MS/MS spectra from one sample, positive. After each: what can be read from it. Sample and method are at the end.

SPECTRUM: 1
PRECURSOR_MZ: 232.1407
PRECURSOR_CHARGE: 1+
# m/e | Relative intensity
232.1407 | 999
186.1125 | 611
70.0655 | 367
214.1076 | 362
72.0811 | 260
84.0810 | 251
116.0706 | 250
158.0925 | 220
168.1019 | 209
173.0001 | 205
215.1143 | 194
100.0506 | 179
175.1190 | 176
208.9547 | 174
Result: Tentative composition C8H18N5O3+. This spectrum alone may not be enough to confirm it. Confidence 0.82. RT = 0.3 min.
Ranked candidates for C8H17N5O3 [M+H]+: Gly-Arg, N=C(N)NCCCC(NC(=O)CN)C(=O)O (0.34) | Arginylglycine, N=C(N)NCCCC(N)C(=O)NCC(=O)O (0.03) | not listed (0.63)
Peaks: 70.0655: C4H8N+ | 72.0811: C4H10N+ | 84.0810: C5H10N+ | 100.0506: C3H6N3O+ | 116.0706: C5H10NO2+ | 158.0925: C6H12N3O2+ (loss of C2H6N2O) | 175.1190: C6H15N4O2+ (loss of C2H3NO) | 215.1143: C8H15N4O3+ (loss of NH3) | 232.1407: C8H18N5O3+ precursor

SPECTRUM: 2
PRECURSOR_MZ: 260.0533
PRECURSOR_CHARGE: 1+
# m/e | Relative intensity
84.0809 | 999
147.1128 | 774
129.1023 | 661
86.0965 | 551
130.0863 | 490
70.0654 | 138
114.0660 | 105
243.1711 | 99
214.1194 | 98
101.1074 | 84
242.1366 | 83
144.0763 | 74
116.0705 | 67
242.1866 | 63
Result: Low-mass fragments fit 144.0763 C5H10N3O2+, 116.0705 C5H10NO2+, 114.0660 C4H8N3O+, 70.0654 C4H8N+. RT = 0.3 min

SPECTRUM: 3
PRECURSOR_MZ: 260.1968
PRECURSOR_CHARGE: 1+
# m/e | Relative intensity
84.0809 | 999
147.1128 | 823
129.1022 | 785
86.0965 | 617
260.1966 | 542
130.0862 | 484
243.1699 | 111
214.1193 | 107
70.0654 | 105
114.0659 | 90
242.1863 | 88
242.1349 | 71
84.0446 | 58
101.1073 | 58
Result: Ion C12H26N3O3+, likely [M+H]+ of C12H25N3O3; structure open. Likely class: Carboxylic acids and derivatives. Confidence 0.97. RT = 0.3 min.
Ranked candidates for C12H25N3O3 [M+H]+: isoleucyl-lysine, CCC(C)C(N)C(=O)NC(CCCCN)C(=O)O (0.20) | leucyllysine, CC(C)CC(N)C(=O)NC(CCCCN)C(=O)O (0.12) | not listed (0.68)
Peaks: 70.0654: C4H8N+ | 84.0446: C4H6NO+ | 84.0809: C5H10N+ | 86.0965: C5H12N+ | 101.1073: C5H13N2+ | 114.0659: C4H8N3O+ | 129.1022: C6H13N2O+ | 130.0862: C6H12NO2+ | 147.1128: C6H15N2O2+ | 242.1863: C12H24N3O2+ (loss of H2O) | 243.1699: C12H23N2O3+ (loss of NH3) | 260.1966: C12H26N3O3+ precursor

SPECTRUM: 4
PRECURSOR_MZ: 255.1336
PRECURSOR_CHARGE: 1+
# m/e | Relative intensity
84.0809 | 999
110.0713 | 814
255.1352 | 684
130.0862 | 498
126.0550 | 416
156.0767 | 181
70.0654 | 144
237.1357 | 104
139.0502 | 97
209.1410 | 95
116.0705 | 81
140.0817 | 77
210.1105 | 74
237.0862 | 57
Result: Ion C12H19N2O4+, likely [M+H]+ of C12H18N2O4; structure open. Likely class: Carboxylic acids and derivatives. Confidence 0.84. RT = 0.3 min.
Ranked candidates: Pyridosine, Cc1cc(=O)c(O)cn1CCCCC(N)C(=O)O as [M+H]+ (0.24) | NC(CCCC[n+]1cc(O)cc(CO)c1)C(=O)O as [M]+ (0.06) | Cc1c(O)c(=O)ccn1CCCCC(N)C(=O)O as [M+H]+ (0.05) | not listed (0.65)
Peaks: 70.0654: C4H8N+ | 84.0809: C5H10N+ | 116.0705: C5H10NO2+ | 126.0550: C6H8NO2+ | 130.0862: C6H12NO2+ | 139.0502: C6H7N2O2+ | 255.1352: C12H19N2O4+ precursor

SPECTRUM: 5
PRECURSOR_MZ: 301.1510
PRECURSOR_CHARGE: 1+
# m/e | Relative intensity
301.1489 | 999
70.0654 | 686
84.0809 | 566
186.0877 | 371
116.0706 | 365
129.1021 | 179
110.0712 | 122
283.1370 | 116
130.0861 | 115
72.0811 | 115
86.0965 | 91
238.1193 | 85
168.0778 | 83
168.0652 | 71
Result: Low-mass fragments fit 168.0652 C8H10NO3+, 130.0861 C6H12NO2+, 129.1021 C6H13N2O+, 116.0706 C5H10NO2+, 110.0712 C5H8N3+, 86.0965 C5H12N+, 84.0809 C5H10N+, 72.0811 C4H10N+, 70.0654 C4H8N+. Possible markers: 110.0712 (histidine immonium), 84.0809 (lysine or pipecolate immonium), 70.0654 (proline immonium). Tentative formulas, best first: C12H21N4O5+ (95% of fragment height). RT = 0.3 min

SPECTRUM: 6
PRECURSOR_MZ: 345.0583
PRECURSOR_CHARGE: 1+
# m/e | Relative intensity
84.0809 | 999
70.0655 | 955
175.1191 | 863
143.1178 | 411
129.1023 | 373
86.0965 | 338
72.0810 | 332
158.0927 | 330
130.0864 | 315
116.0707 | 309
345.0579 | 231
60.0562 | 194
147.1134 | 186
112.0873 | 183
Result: Low-mass fragments fit 158.0927 C6H12N3O2+, 143.1178 C7H15N2O+, 130.0864 C6H12NO2+, 129.1023 C6H13N2O+, 116.0707 C5H10NO2+, 112.0873 C5H10N3+, 86.0965 C5H12N+, 84.0809 C5H10N+, 72.0810 C4H10N+, 70.0655 C4H8N+. Possible markers: 86.0965 (leucine or isoleucine immonium), 84.0809 (lysine or pipecolate immonium), 70.0655 (proline immonium). RT = 0.3 min

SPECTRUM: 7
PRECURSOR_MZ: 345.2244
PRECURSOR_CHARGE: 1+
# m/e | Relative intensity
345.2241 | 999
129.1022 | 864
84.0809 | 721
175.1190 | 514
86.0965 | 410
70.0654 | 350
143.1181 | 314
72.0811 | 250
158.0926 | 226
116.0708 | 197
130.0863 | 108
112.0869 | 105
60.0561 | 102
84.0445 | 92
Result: Tentatively Gly-Ile-Arg, CCC(C)C(NC(=O)CN)C(=O)NC(CCCN=C(N)N)C(=O)O or a related isomer (C14H28N6O4, [M+H]+). Likely class: Polypeptides. Confidence 0.51. RT = 0.4 min.
Peaks: 70.0654: C4H8N+ | 72.0811: C4H10N+ | 84.0445: C4H6NO+ | 84.0809: C5H10N+ | 86.0965: C5H12N+ | 112.0869: C5H10N3+ | 116.0708: C5H10NO2+ | 129.1022: C6H13N2O+ | 130.0863: C6H12NO2+ | 143.1181: C7H15N2O+ | 158.0926: C6H12N3O2+ | 175.1190: C6H15N4O2+ | 345.2241: C14H29N6O4+ precursor

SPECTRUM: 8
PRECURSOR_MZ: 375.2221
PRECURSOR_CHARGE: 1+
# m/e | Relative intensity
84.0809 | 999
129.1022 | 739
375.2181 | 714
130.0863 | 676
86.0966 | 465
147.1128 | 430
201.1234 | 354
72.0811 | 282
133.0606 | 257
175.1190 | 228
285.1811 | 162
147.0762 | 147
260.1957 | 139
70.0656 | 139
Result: Low-mass fragments fit 147.1128 C6H15N2O2+, 147.0762 C5H11N2O3+, 130.0863 C6H12NO2+, 129.1022 C6H13N2O+, 86.0966 C5H12N+, 84.0809 C5H10N+, 72.0811 C4H10N+, 70.0656 C4H8N+. Possible markers: 86.0966 (leucine or isoleucine immonium), 84.0809 (lysine or pipecolate immonium). RT = 0.4 min

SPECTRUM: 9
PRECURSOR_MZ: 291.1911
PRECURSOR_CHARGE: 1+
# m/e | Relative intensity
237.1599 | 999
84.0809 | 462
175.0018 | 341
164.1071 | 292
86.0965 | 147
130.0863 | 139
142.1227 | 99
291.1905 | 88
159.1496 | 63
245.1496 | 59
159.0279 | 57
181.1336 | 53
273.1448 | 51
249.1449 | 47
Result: Precursor loses 3 H2O to 237.1599. Low-mass fragments fit 159.1496 C8H19N2O+, 142.1227 C8H16NO+, 130.0863 C6H12NO2+, 86.0965 C5H12N+, 84.0809 C5H10N+. Possible markers: 84.0809 (lysine or pipecolate immonium). RT = 0.4 min

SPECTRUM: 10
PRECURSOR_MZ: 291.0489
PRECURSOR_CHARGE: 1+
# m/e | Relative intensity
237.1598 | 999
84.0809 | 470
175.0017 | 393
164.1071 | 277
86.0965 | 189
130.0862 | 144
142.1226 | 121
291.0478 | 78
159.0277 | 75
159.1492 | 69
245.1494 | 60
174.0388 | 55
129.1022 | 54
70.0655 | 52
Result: Low-mass fragments fit 130.0862 C6H12NO2+, 86.0965 C5H12N+, 84.0809 C5H10N+, 70.0655 C4H8N+. Possible markers: 86.0965 (leucine or isoleucine immonium), 84.0809 (lysine or pipecolate immonium). RT = 0.4 min

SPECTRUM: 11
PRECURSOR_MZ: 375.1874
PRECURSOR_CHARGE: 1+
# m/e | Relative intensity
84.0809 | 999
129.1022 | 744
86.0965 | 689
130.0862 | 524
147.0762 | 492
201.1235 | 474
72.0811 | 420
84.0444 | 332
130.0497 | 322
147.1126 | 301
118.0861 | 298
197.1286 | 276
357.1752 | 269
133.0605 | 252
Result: Tentatively Asp-Leu-Gln, CC(C)CC(NC(=O)C(N)CC(=O)O)C(=O)NC(CCC(N)=O)C(=O)O or a related isomer (C15H26N4O7, [M+H]+). Confidence 0.51. RT = 0.4 min.
Peaks: 72.0811: C4H10N+ | 84.0444: C4H6NO+ | 84.0809: C5H10N+ | 86.0965: C5H12N+ | 118.0861: C5H12NO2+ | 129.1022: C6H13N2O+ | 130.0497: C5H8NO3+ | 130.0862: C6H12NO2+ | 133.0605: C4H9N2O3+ | 147.0762: C5H11N2O3+ | 147.1126: C6H15N2O2+ | 197.1286: C10H17N2O2+ | 201.1235: C9H17N2O3+

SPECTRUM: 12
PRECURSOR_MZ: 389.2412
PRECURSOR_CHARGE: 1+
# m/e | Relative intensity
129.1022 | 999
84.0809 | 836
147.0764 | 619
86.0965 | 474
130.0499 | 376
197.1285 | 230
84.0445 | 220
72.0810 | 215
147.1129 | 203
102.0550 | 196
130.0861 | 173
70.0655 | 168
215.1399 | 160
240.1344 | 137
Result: Low-mass fragments fit 147.1129 C6H15N2O2+, 147.0764 C5H11N2O3+, 130.0861 C6H12NO2+, 130.0499 C5H8NO3+, 129.1022 C6H13N2O+, 102.0550 C4H8NO2+, 86.0965 C5H12N+, 84.0809 C5H10N+, 84.0445 C4H6NO+, 72.0810 C4H10N+, 70.0655 C4H8N+. Possible markers: 86.0965 (leucine or isoleucine immonium), 84.0809 (lysine or pipecolate immonium), 84.0445 (glutamate or glutamine fragment). RT = 0.4 min

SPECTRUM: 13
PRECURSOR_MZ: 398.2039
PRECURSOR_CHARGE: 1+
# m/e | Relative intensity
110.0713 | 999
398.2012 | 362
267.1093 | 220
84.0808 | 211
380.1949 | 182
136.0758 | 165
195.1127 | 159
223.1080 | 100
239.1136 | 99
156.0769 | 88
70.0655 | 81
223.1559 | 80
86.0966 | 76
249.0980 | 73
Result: Tentatively CC(C)CC(NC(=O)C(CCC(=O)O)NC(=O)C(N)Cc1cnc[nH]1)C(=O)O or a related isomer (C17H27N5O6, [M+H]+). Likely class: Polypeptides. Confidence 0.52. RT = 0.4 min.
Peaks: 70.0655: C4H8N+ | 84.0808: C5H10N+ | 86.0966: C5H12N+ | 110.0713: C5H8N3+ | 136.0758: C8H10NO+ | 156.0769: C6H10N3O2+ | 195.1127: C10H15N2O2+ | 223.1080: C11H15N2O3+ | 223.1559: C11H19N4O+ | 239.1136: C10H15N4O3+ | 249.0980: C11H13N4O3+ | 267.1093: C11H15N4O4+ | 398.2012: C17H28N5O6+ precursor

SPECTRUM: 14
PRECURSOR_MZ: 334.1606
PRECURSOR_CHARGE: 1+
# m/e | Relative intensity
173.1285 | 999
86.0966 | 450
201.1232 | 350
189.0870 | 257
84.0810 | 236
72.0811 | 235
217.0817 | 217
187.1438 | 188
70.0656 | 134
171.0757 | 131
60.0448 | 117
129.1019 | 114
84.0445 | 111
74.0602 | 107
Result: Tentatively Ser-Glu-Val, CC(C)C(NC(=O)C(CCC(=O)O)NC(=O)C(N)CO)C(=O)O or a related isomer (C13H23N3O7, [M+H]+). Confidence 0.50. RT = 0.4 min.
Ranked candidates for C13H23N3O7 [M+H]+: Ser-Glu-Val, CC(C)C(NC(=O)C(CCC(=O)O)NC(=O)C(N)CO)C(=O)O (0.23) | Asp-Thr-Val, CC(C)C(NC(=O)C(NC(=O)C(N)CC(=O)O)C(C)O)C(=O)O (0.04) | not listed (0.73)
Peaks: 60.0448: C2H6NO+ | 70.0656: C4H8N+ | 72.0811: C4H10N+ | 74.0602: C3H8NO+ | 84.0445: C4H6NO+ | 84.0810: C5H10N+ | 86.0966: C5H12N+ | 129.1019: C6H13N2O+ | 171.0757: C7H11N2O3+ | 173.1285: C8H17N2O2+ | 187.1438: C9H19N2O2+ | 189.0870: C7H13N2O4+ | 201.1232: C9H17N2O3+ | 217.0817: C8H13N2O5+

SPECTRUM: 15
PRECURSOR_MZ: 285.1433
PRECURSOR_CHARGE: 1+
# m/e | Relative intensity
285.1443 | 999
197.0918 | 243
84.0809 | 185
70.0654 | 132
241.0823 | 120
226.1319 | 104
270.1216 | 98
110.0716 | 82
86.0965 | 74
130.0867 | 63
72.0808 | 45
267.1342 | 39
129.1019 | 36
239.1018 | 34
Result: Ion C13H21N2O5+, likely [M+H]+ of C13H20N2O5; structure open. Confidence 0.76. RT = 0.4 min.
Peaks: 70.0654: C4H8N+ | 72.0808: C4H10N+ | 84.0809: C5H10N+ | 86.0965: C5H12N+ | 129.1019: C6H13N2O+ | 130.0867: C6H12NO2+ | 197.0918: C9H13N2O3+ (loss of C4H8O2) | 226.1319: C11H18N2O3+• | 239.1018: C11H15N2O4+ (loss of C2H6O) | 241.0823: C10H13N2O5+ (loss of C3H8) | 267.1342: C13H19N2O4+ (loss of H2O) | 270.1216: C12H18N2O5+• | 285.1443: C13H21N2O5+ precursor

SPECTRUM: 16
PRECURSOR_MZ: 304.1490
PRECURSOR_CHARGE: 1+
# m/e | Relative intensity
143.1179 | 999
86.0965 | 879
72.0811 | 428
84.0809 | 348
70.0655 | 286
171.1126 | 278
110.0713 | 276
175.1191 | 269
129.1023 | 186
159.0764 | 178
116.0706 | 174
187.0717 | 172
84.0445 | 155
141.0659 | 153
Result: Ion C12H22N3O6+, likely [M+H]+ of C12H21N3O6; structure open. Confidence 0.87. RT = 0.4 min.
Peaks: 70.0655: C4H8N+ | 72.0811: C4H10N+ | 84.0445: C4H6NO+ | 84.0809: C5H10N+ | 86.0965: C5H12N+ | 110.0713: C5H8N3+ | 116.0706: C5H10NO2+ | 129.1023: C6H13N2O+ | 141.0659: C6H9N2O2+ | 143.1179: C7H15N2O+ | 159.0764: C6H11N2O3+ | 171.1126: C8H15N2O2+ | 187.0717: C7H11N2O4+

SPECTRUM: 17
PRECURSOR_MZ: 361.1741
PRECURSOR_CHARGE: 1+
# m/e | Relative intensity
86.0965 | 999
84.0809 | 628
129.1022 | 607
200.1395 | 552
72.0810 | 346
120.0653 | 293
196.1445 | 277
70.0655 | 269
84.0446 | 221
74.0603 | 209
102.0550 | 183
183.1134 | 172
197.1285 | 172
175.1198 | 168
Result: Low-mass fragments fit 129.1022 C6H13N2O+, 120.0653 C4H10NO3+, 102.0550 C4H8NO2+, 86.0965 C5H12N+, 84.0809 C5H10N+, 84.0446 C4H6NO+, 74.0603 C3H8NO+, 72.0810 C4H10N+, 70.0655 C4H8N+. Possible markers: 86.0965 (leucine or isoleucine immonium), 84.0809 (lysine or pipecolate immonium), 84.0446 (glutamate or glutamine fragment). Tentative formulas, best first: C15H21N8O3+ (96% of fragment height). RT = 0.5 min

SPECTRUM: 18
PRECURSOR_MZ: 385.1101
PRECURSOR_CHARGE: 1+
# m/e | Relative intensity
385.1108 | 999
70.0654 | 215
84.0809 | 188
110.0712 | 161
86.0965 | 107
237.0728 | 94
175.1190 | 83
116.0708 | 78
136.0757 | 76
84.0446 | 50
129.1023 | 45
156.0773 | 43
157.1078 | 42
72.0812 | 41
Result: Low-mass fragments fit 156.0773 C6H10N3O2+, 136.0757 C8H10NO+, 129.1023 C6H13N2O+, 116.0708 C5H10NO2+, 110.0712 C5H8N3+, 86.0965 C5H12N+, 84.0809 C5H10N+, 84.0446 C4H6NO+, 72.0812 C4H10N+, 70.0654 C4H8N+. Possible markers: 136.0757 (tyrosine immonium), 110.0712 (histidine immonium), 86.0965 (leucine or isoleucine immonium). Tentative formulas, best first: C13H17N6O8+ (85% of fragment height). RT = 0.5 min

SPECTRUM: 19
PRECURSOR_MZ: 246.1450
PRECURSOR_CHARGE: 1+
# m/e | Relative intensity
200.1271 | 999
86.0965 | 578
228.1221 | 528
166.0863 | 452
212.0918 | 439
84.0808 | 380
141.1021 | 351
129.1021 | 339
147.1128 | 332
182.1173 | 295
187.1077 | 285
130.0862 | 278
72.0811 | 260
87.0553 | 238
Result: Ion C10H20N3O4+, likely [M+H]+ of C10H19N3O4; structure open. Confidence 0.98. RT = 0.5 min.
Peaks: 72.0811: C4H10N+ | 84.0808: C5H10N+ | 86.0965: C5H12N+ | 87.0553: C3H7N2O+ | 129.1021: C6H13N2O+ | 130.0862: C6H12NO2+ | 141.1021: C7H13N2O+ | 147.1128: C6H15N2O2+ (loss of C4H5NO2) | 166.0863: C9H12NO2+ (loss of CH8N2O2) | 187.1077: C8H15N2O3+ (loss of C2H5NO)

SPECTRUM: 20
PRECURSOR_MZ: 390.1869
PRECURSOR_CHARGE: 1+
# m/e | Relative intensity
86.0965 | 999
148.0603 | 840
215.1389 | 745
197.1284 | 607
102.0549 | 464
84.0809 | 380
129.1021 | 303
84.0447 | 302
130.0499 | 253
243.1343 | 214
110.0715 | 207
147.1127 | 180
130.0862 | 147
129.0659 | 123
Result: Tentatively Leu-Glu-Glu, CC(C)CC(N)C(=O)NC(CCC(=O)O)C(=O)NC(CCC(=O)O)C(=O)O or a related isomer (C16H27N3O8, [M+H]+). Confidence 0.52. RT = 0.5 min.
Ranked candidates for C16H27N3O8 [M+H]+: Leu-Glu-Glu, CC(C)CC(N)C(=O)NC(CCC(=O)O)C(=O)NC(CCC(=O)O)C(=O)O (0.40) | Ile-Glu-Glu, CCC(C)C(N)C(=O)NC(CCC(=O)O)C(=O)NC(CCC(=O)O)C(=O)O (0.06) | not listed (0.54)
Peaks: 84.0447: C4H6NO+ | 84.0809: C5H10N+ | 86.0965: C5H12N+ | 102.0549: C4H8NO2+ | 110.0715: C5H8N3+ | 129.0659: C5H9N2O2+ | 129.1021: C6H13N2O+ | 130.0499: C5H8NO3+ | 130.0862: C6H12NO2+ | 147.1127: C6H15N2O2+ | 148.0603: C5H10NO4+ | 197.1284: C10H17N2O2+ | 215.1389: C10H19N2O3+ | 243.1343: C11H19N2O4+

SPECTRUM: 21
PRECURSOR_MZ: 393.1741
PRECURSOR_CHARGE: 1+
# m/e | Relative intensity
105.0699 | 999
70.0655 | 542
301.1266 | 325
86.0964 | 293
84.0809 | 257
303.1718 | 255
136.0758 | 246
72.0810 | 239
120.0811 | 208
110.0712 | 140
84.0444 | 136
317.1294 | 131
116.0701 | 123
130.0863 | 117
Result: Low-mass fragments fit 136.0758 C8H10NO+, 130.0863 C6H12NO2+, 120.0811 C8H10N+, 110.0712 C5H8N3+, 105.0699 C8H9+, 86.0964 C5H12N+, 84.0809 C5H10N+, 84.0444 C4H6NO+, 72.0810 C4H10N+, 70.0655 C4H8N+. Possible markers: 136.0758 (tyrosine immonium), 120.0811 (phenylalanine immonium), 86.0964 (leucine or isoleucine immonium). RT = 0.5 min

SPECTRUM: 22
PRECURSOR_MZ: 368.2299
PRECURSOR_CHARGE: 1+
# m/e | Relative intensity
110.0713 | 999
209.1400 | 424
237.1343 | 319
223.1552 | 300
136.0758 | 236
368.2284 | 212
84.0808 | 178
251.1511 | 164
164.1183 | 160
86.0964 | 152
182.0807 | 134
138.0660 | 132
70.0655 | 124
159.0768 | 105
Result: Ion C17H30N5O4+, likely [M+H]+ of C17H29N5O4; structure open. Confidence 0.98. RT = 0.6 min.
Ranked candidates for C17H29N5O4 [M+H]+: CCC(C)C(NC(=O)C(NC(=O)C(N)Cc1cnc[nH]1)C(C)C)C(=O)O (0.17) | CC(C)CC(NC(=O)C(NC(=O)C(N)Cc1cnc[nH]1)C(C)C)C(=O)O (0.06) | not listed (0.77)
Peaks: 70.0655: C4H8N+ | 84.0808: C5H10N+ | 86.0964: C5H12N+ | 110.0713: C5H8N3+ | 136.0758: C8H10NO+ | 138.0660: C6H8N3O+ | 159.0768: C6H11N2O3+ | 164.1183: C9H14N3+ | 182.0807: C9H12NO3+ | 209.1400: C10H17N4O+ | 223.1552: C11H19N4O+ | 237.1343: C11H17N4O2+ | 251.1511: C12H19N4O2+ | 368.2284: C17H30N5O4+ precursor

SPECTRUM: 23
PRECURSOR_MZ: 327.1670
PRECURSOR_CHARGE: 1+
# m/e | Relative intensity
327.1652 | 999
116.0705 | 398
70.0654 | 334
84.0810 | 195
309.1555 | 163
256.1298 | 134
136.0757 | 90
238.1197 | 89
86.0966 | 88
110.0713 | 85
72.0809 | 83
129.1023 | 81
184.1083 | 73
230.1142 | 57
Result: Ion C14H23N4O5+, likely [M+H]+ of C14H22N4O5; structure open. Confidence 0.76. RT = 0.6 min.
Peaks: 70.0654: C4H8N+ | 72.0809: C4H10N+ | 84.0810: C5H10N+ | 86.0966: C5H12N+ | 110.0713: C5H8N3+ | 116.0705: C5H10NO2+ | 129.1023: C6H13N2O+ | 136.0757: C8H10NO+ | 184.1083: C8H14N3O2+ | 230.1142: C9H16N3O4+ (loss of C5H7NO) | 256.1298: C11H18N3O4+ (loss of C3H5NO) | 309.1555: C14H21N4O4+ (loss of H2O) | 327.1652: C14H23N4O5+ precursor

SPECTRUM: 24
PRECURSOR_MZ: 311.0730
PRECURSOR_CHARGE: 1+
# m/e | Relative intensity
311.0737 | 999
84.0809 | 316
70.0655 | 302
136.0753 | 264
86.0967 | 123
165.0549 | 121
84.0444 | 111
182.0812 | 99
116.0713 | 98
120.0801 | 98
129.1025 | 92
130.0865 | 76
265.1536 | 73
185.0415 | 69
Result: Low-mass fragments fit 136.0753 C8H10NO+, 86.0967 C5H12N+, 84.0809 C5H10N+, 84.0444 C4H6NO+, 70.0655 C4H8N+. Possible markers: 136.0753 (tyrosine immonium), 86.0967 (leucine or isoleucine immonium), 84.0809 (lysine or pipecolate immonium). Tentative formulas, best first: C10H19N2O5S2+ (75% of fragment height). RT = 0.6 min

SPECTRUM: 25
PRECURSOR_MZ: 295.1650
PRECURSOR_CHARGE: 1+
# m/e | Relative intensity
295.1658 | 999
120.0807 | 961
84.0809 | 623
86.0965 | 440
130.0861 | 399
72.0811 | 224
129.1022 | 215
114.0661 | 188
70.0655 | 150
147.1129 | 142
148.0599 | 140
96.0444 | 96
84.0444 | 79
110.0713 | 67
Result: Ion C15H23N2O4+, likely [M+H]+ of C15H22N2O4; structure open. Confidence 0.78. RT = 0.6 min.
Ranked candidates for C15H22N2O4 [M+H]+: NCCCCC(NC(Cc1ccccc1)C(=O)O)C(=O)O (0.10) | 2-(6-aminohexanoylamino)-3-(4-hydroxyphenyl)propanoic acid, NCCCCCC(=O)NC(Cc1ccc(O)cc1)C(=O)O (0.08) | NCCCCC(NC(=O)CCc1ccc(O)cc1)C(=O)O (in silico) (0.03) | not listed (0.79)
Peaks: 70.0655: C4H8N+ | 72.0811: C4H10N+ | 84.0444: C4H6NO+ | 84.0809: C5H10N+ | 86.0965: C5H12N+ | 96.0444: C5H6NO+ | 120.0807: C8H10N+ | 129.1022: C6H13N2O+ | 130.0861: C6H12NO2+ | 147.1129: C6H15N2O2+ | 148.0599: C5H10NO4+ | 295.1658: C15H23N2O4+ precursor

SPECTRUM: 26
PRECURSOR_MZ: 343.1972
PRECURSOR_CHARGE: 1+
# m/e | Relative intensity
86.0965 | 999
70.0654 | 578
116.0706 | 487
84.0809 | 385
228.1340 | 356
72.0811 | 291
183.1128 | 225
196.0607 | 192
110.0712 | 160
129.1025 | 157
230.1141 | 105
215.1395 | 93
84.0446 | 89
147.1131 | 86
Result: Tentatively Leu-Asn-Pro, CC(C)CC(N)C(=O)NC(CC(N)=O)C(=O)N1CCCC1C(=O)O or a related isomer (C15H26N4O5, [M+H]+). Confidence 0.51. RT = 0.6 min.
Ranked candidates for C15H26N4O5 [M+H]+: Leu-Asn-Pro, CC(C)CC(N)C(=O)NC(CC(N)=O)C(=O)N1CCCC1C(=O)O (0.12) | Ile-Asn-Pro, CCC(C)C(N)C(=O)NC(CC(N)=O)C(=O)N1CCCC1C(=O)O (0.06) | not listed (0.82)
Peaks: 70.0654: C4H8N+ | 72.0811: C4H10N+ | 84.0446: C4H6NO+ | 84.0809: C5H10N+ | 86.0965: C5H12N+ | 110.0712: C5H8N3+ | 116.0706: C5H10NO2+ | 129.1025: C6H13N2O+ | 147.1131: C6H15N2O2+ | 183.1128: C9H15N2O2+ | 196.0607: C9H10NO4+ | 215.1395: C10H19N2O3+ | 228.1340: C10H18N3O3+ | 230.1141: C9H16N3O4+

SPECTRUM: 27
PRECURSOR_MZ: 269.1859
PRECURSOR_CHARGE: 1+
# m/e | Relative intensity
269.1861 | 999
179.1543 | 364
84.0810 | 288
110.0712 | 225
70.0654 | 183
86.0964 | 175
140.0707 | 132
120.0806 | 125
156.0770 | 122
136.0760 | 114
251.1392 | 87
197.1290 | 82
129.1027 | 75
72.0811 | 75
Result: Tentative composition C14H25N2O3+. Confidence 0.53. RT = 0.6 min.
Peaks: 70.0654: C4H8N+ | 72.0811: C4H10N+ | 84.0810: C5H10N+ | 86.0964: C5H12N+ | 120.0806: C8H10N+ | 129.1027: C6H13N2O+ | 136.0760: C8H10NO+ | 140.0707: C7H10NO2+ | 179.1543: C11H19N2+ (loss of C3H6O3) | 197.1290: C10H17N2O2+ (loss of C4H8O) | 269.1861: C14H25N2O3+ precursor

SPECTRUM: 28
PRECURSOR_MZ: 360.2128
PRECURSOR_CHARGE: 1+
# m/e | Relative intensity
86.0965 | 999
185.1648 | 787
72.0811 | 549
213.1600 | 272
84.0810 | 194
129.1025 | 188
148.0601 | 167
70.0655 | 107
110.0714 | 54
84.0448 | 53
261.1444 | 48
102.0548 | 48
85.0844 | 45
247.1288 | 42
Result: Tentatively Ile-Val-Glu, CCC(C)C(N)C(=O)NC(C(=O)NC(CCC(=O)O)C(=O)O)C(C)C or a related isomer (C16H29N3O6, [M+H]+). Likely class: Polypeptides. Confidence 0.51. RT = 0.6 min.
Ranked candidates for C16H29N3O6 [M+H]+: Leu-Val-Glu, CC(C)CC(N)C(=O)NC(C(=O)NC(CCC(=O)O)C(=O)O)C(C)C (0.18) | Ile-Val-Glu, CCC(C)C(N)C(=O)NC(C(=O)NC(CCC(=O)O)C(=O)O)C(C)C (0.09) | Val-Leu-Glu, CC(C)CC(NC(=O)C(N)C(C)C)C(=O)NC(CCC(=O)O)C(=O)O (0.04) | not listed (0.69)
Peaks: 70.0655: C4H8N+ | 72.0811: C4H10N+ | 84.0448: C4H6NO+ | 84.0810: C5H10N+ | 86.0965: C5H12N+ | 102.0548: C4H8NO2+ | 110.0714: C5H8N3+ | 129.1025: C6H13N2O+ | 148.0601: C5H10NO4+ | 185.1648: C10H21N2O+ | 213.1600: C11H21N2O2+ | 247.1288: C10H19N2O5+ | 261.1444: C11H21N2O5+ (loss of C5H9NO)

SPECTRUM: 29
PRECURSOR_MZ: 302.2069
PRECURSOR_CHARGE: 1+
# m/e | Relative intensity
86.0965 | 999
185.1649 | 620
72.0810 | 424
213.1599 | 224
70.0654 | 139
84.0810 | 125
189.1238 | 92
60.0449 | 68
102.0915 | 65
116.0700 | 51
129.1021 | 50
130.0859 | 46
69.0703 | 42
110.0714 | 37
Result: Tentatively Ile-Val-Ala, CCC(C)C(N)C(=O)NC(C(=O)NC(C)C(=O)O)C(C)C or a related isomer (C14H27N3O4, [M+H]+). Confidence 0.51. RT = 0.7 min.
Ranked candidates for C14H27N3O4 [M+H]+: Ile-Val-Ala, CCC(C)C(N)C(=O)NC(C(=O)NC(C)C(=O)O)C(C)C (0.24) | Val-Ile-Ala, CCC(C)C(NC(=O)C(N)C(C)C)C(=O)NC(C)C(=O)O (0.04) | Leu-Val-Ala, CC(C)CC(N)C(=O)NC(C(=O)NC(C)C(=O)O)C(C)C (0.03) | not listed (0.69)
Peaks: 60.0449: C2H6NO+ | 69.0703: C5H9+ | 70.0654: C4H8N+ | 72.0810: C4H10N+ | 84.0810: C5H10N+ | 86.0965: C5H12N+ | 102.0915: C5H12NO+ | 116.0700: C5H10NO2+ | 129.1021: C6H13N2O+ | 130.0859: C6H12NO2+ | 185.1649: C10H21N2O+ | 189.1238: C8H17N2O3+ | 213.1599: C11H21N2O2+ (loss of C3H7NO2)

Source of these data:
Organism: Homo sapiens
Mass spectrometer: Q Exactive
Study design: Pilot metabolomics of people with rheumatoid arthritis on a diet intervention. Feces, blood plasma and blood serum were sampled before (day -14), at start (day 0) and after (day +14) the diet.
Clinical group: rheumatoid arthritis
Time: 14 days after diet start
Treatment: Rox diet
Material: feces
Data set: Pilot Data - Human Rheumatoid arthritis
MassIVE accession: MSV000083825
